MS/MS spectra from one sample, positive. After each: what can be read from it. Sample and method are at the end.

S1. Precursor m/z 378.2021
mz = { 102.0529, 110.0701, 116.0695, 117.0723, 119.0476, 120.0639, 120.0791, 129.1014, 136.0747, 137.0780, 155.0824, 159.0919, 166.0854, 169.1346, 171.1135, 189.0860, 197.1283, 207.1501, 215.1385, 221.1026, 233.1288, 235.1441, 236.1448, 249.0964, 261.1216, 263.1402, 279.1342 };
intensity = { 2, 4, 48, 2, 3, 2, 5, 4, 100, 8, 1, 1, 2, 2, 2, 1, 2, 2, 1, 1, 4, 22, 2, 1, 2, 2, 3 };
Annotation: Likely Tyr-Val-Pro, CC(C)C(NC(=O)C(N)Cc1ccc(O)cc1)C(=O)N1CCCC1C(=O)O or a close isomer (C19H27N3O5, [M+H]+). Class: Carboxylic acids and derivatives. Estimated probability 0.77. tR 2.4 min.
Peak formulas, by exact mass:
  m/z 136.0747 C8H10NO+
  m/z 116.0695 C5H10NO2+
  m/z 110.0701 C5H8N3+
Candidates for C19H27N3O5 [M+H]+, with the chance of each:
  Tyr-Val-Pro, CC(C)C(NC(=O)C(N)Cc1ccc(O)cc1)C(=O)N1CCCC1C(=O)O 0.77
  none of these 0.23

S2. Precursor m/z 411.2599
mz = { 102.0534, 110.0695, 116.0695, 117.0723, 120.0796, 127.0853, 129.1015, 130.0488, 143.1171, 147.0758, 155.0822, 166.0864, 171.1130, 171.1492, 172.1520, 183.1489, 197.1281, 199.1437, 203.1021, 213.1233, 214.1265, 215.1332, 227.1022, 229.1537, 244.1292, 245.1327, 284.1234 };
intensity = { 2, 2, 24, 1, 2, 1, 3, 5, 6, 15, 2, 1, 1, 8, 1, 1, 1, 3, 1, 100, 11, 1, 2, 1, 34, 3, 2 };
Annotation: Likely CC(C)C(N)C(=O)NC(C(=O)N1CCCC1C(=O)N1CCCC1C(=O)O)C(C)C or a close isomer (C20H34N4O5, [M+H]+). Class: Polypeptides. Estimated probability 0.72. tR 2.1 min.
Peak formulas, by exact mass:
  m/z 213.1233 C10H17N2O3+
  m/z 171.1492 C9H19N2O+
  m/z 147.0758 C5H11N2O3+
  m/z 143.1171 C7H15N2O+
  m/z 130.0488 C5H8NO3+
  m/z 116.0695 C5H10NO2+
Candidates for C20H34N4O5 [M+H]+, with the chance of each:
  CC(C)C(N)C(=O)NC(C(=O)N1CCCC1C(=O)N1CCCC1C(=O)O)C(C)C 0.72
  none of these 0.28

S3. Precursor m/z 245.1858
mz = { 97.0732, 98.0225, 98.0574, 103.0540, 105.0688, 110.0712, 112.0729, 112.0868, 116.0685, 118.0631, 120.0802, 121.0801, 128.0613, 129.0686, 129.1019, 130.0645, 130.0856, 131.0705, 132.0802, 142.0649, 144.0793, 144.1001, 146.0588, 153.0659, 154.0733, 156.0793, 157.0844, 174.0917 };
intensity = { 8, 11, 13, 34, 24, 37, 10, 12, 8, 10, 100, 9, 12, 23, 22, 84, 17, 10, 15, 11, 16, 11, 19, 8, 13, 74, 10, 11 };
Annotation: By mass alone: 116.0685 C5H10NO2+. tR 2.6 min.

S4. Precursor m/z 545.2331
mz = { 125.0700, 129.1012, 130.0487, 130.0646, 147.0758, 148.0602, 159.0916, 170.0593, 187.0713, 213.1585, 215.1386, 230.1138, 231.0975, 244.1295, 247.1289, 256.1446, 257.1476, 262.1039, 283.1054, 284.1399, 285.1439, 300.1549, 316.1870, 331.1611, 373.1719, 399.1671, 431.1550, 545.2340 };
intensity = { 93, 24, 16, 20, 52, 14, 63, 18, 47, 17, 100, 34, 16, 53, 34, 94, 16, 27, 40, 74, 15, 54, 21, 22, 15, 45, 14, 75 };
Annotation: Ion formula probably C25H33N6O8+. This spectrum alone may not be enough to confirm it. Estimated probability 0.56. tR 2.3 min.
Peak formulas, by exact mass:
  m/z 545.2340 precursor
  m/z 431.1550 C20H23N4O7+
  m/z 256.1446 C15H18N3O+
  m/z 213.1585 C11H21N2O2+
  m/z 170.0593 C11H8NO+
  m/z 159.0916 C10H11N2+
  m/z 147.0758 C5H11N2O3+
  m/z 130.0646 C9H8N+
  m/z 130.0487 C5H8NO3+
  m/z 125.0700 C6H9N2O+

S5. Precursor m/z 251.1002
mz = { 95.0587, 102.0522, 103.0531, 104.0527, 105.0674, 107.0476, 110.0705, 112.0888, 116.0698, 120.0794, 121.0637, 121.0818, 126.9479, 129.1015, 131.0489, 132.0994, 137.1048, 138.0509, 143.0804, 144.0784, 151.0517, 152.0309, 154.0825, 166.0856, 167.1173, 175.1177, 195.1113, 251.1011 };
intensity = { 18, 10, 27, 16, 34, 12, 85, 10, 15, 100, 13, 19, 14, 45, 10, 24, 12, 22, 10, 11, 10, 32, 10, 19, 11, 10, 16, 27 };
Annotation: Tentative formulas, best first: C12H15N2O4+, score 0.50. By mass alone: 116.0698 C5H10NO2+. tR 1.7 min.

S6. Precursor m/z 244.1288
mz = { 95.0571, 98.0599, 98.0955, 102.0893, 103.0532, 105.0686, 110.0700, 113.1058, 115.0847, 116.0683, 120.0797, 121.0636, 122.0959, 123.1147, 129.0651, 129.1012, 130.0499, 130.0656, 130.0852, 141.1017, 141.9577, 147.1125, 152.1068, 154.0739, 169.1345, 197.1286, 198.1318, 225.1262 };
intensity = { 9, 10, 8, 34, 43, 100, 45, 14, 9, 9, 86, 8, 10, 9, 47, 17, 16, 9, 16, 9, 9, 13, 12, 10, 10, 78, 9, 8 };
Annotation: Ion formula probably C10H18N3O4+. Estimated probability 0.63. tR 1.9 min.
Peak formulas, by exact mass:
  m/z 169.1345 C9H17N2O+ (loss of CHNO3)
  m/z 152.1068 C9H14NO+ (loss of CH4N2O3)
  m/z 147.1125 C6H15N2O2+ (loss of C4H3NO2)
  m/z 141.1017 C7H13N2O+
  m/z 130.0852 C6H12NO2+
  m/z 130.0499 C5H8NO3+
  m/z 129.0651 C5H9N2O2+
  m/z 123.1147 C9H15+
  m/z 122.0959 C8H12N+
  m/z 121.0636 C8H9O+
  m/z 116.0683 C5H10NO2+
  m/z 115.0847 C5H11N2O+
  m/z 113.1058 C6H13N2+
  m/z 110.0700 C5H8N3+
  m/z 105.0686 C8H9+
  m/z 103.0532 C8H7+
  m/z 102.0893 C5H12NO+
  m/z 98.0955 C6H12N+
  m/z 98.0599 C5H8NO+

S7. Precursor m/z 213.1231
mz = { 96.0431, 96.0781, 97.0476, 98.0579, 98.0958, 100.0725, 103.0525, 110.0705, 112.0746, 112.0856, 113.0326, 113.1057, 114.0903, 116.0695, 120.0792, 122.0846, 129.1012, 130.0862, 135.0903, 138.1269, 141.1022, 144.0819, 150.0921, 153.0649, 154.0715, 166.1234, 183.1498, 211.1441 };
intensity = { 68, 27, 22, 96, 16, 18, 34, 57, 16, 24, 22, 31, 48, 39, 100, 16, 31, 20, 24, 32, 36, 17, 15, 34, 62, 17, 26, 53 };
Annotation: Tentative formulas, best first: C10H17N2O3+, score 0.26. By mass alone: 166.1234 C10H16NO+, 116.0695 C5H10NO2+, 113.1057 C6H13N2+, 113.0326 C4H5N2O2+, 98.0958 C6H12N+. tR 2.3 min.

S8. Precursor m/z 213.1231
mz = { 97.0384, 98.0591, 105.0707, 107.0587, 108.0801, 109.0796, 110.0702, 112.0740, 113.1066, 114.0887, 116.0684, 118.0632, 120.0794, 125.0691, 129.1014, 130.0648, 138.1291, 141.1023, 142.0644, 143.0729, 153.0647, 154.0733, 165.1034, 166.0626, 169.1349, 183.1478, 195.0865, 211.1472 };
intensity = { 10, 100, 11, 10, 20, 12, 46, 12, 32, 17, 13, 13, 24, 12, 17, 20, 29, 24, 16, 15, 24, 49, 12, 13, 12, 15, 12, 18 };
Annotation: Tentative formulas, best first: C10H17N2O3+, score 0.15. Neutral losses: CO2 to 169.1349. By mass alone: 116.0684 C5H10NO2+, 113.1066 C6H13N2+. tR 1.9 min.

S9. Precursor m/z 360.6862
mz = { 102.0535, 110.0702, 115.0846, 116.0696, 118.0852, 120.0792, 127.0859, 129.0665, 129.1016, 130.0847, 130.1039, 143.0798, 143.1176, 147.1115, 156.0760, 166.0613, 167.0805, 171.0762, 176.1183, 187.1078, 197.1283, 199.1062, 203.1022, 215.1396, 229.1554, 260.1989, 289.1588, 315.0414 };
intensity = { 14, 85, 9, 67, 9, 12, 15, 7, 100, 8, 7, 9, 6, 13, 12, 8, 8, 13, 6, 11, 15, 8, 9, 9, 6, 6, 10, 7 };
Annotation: By mass alone: 118.0852 C5H12NO2+, 116.0696 C5H10NO2+, 115.0846 C5H11N2O+, 102.0535 C4H8NO2+. tR 2.1 min.

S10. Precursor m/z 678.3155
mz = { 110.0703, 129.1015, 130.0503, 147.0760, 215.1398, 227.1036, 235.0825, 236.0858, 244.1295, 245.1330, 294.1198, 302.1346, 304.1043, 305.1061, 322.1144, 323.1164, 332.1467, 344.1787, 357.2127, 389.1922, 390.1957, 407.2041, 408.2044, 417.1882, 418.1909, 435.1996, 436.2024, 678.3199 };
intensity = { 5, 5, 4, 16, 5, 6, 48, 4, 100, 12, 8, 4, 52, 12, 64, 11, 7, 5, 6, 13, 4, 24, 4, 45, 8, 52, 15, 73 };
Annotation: Ion formula probably C29H44N9O10+. Estimated probability 0.61. tR 2.3 min.
Peak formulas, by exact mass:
  m/z 678.3199 precursor
  m/z 147.0760 C5H11N2O3+
  m/z 130.0503 C5H8NO3+
  m/z 110.0703 C5H8N3+

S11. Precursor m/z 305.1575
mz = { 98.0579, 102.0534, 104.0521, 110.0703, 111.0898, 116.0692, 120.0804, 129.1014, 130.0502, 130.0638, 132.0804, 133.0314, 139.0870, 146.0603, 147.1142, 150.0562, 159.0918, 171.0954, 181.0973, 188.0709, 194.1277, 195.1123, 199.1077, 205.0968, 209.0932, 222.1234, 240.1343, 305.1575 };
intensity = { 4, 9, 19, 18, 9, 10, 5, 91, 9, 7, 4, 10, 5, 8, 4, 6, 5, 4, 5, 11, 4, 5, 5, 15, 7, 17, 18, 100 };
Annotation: Tentative formulas, best first: C15H21N4O3+, score 0.08. By mass alone: 116.0692 C5H10NO2+, 102.0534 C4H8NO2+. tR 2.5 min.

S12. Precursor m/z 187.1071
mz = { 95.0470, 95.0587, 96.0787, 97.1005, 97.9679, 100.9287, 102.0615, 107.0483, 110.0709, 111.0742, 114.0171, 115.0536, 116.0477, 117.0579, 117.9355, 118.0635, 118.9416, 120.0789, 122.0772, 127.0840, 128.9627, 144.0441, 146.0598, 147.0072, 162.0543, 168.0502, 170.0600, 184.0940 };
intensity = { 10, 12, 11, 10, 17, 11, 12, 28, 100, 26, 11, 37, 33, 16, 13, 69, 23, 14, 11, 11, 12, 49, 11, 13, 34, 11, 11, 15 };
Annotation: By mass alone: 114.0171 C4H4NO3+, 97.1005 C7H13+. tR 2.3 min.

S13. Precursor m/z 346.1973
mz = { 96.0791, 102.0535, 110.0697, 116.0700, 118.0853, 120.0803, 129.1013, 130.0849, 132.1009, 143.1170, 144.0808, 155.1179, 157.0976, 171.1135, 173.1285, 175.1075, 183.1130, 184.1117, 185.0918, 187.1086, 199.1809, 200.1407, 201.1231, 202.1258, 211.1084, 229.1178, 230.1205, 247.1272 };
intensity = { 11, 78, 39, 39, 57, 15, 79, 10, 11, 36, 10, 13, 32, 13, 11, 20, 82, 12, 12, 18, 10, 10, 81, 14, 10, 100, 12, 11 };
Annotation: [M+H]+ of C15H27N3O6; a weak lead is Glu-Val-Val, CC(C)C(NC(=O)C(NC(=O)C(N)CCC(=O)O)C(C)C)C(=O)O or something close to it. Estimated probability 0.50. tR 2.4 min.
Peak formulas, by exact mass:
  m/z 247.1272 C10H19N2O5+ (loss of C5H9NO)
  m/z 229.1178 C10H17N2O4+
  m/z 211.1084 C10H15N2O3+
  m/z 201.1231 C9H17N2O3+
  m/z 200.1407 C14H18N+
  m/z 199.1809 C11H23N2O+
  m/z 185.0918 C8H13N2O3+
  m/z 184.1117 C13H14N+
  m/z 183.1130 C9H15N2O2+
  m/z 175.1075 C7H15N2O3+
  m/z 173.1285 C8H17N2O2+
  m/z 171.1135 C8H15N2O2+
  m/z 157.0976 C7H13N2O2+
  m/z 155.1179 C8H15N2O+
  m/z 144.0808 C10H10N+
  m/z 143.1170 C7H15N2O+
  m/z 132.1009 C6H14NO2+
  m/z 130.0849 C6H12NO2+
  m/z 118.0853 C5H12NO2+
  m/z 116.0700 C5H10NO2+
  m/z 110.0697 C5H8N3+
  m/z 102.0535 C4H8NO2+
  m/z 96.0791 C6H10N+
Candidates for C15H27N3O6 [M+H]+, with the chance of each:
  Glu-Val-Val, CC(C)C(NC(=O)C(NC(=O)C(N)CCC(=O)O)C(C)C)C(=O)O 0.37
  none of these 0.63

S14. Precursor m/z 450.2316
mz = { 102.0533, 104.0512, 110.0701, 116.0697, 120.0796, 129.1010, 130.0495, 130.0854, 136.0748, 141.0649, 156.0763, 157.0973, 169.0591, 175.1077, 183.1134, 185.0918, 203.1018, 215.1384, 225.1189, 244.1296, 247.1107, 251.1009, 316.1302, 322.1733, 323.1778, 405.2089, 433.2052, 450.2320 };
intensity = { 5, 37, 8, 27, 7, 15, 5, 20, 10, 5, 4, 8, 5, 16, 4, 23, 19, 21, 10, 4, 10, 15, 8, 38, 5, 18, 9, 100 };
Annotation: Ion formula probably C19H33N5NaO6+. Another ion of the same compound would help confirm this. Estimated probability 0.51. tR 1.8 min.
Peak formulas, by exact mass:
  m/z 450.2320 precursor
  m/z 433.2052 C19H30N4NaO6+ (loss of NH3)
  m/z 405.2089 C18H30N4NaO5+ (loss of CH3NO)
  m/z 316.1302 C16H18N3O4+
  m/z 136.0748 C8H10NO+
  m/z 130.0854 C6H12NO2+
  m/z 130.0495 C5H8NO3+
  m/z 116.0697 C5H10NO2+
  m/z 102.0533 C4H8NO2+

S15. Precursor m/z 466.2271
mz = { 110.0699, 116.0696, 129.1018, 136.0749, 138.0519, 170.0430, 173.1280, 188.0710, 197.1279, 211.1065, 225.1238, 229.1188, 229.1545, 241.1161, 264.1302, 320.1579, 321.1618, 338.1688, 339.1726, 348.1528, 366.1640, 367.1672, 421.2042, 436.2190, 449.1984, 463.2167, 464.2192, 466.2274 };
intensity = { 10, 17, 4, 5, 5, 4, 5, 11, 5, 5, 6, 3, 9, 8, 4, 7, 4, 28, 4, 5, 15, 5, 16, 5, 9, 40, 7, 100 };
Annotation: Ion formula probably C19H33N5NaO7+. Another ion of the same compound would help confirm this. Estimated probability 0.53. tR 1.7 min.
Peak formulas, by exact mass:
  m/z 466.2274 precursor
  m/z 449.1984 C19H30N4NaO7+ (loss of NH3)
  m/z 436.2190 C18H31N5NaO6+ (loss of CH2O)
  m/z 421.2042 C18H30N4NaO6+ (loss of CH3NO)
  m/z 188.0710 C11H10NO2+
  m/z 136.0749 C8H10NO+
  m/z 116.0696 C5H10NO2+

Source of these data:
Sample origin: Photorhabdus or Xenorhabdus
Mass spectrometer: impact
Preparation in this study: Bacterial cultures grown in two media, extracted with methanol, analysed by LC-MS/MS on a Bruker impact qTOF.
Method: Bruker impact qTOF LC-MS/MS
Material: bacterial culture extract
Extract: methanol
Study: PhotoXeno Thai screen
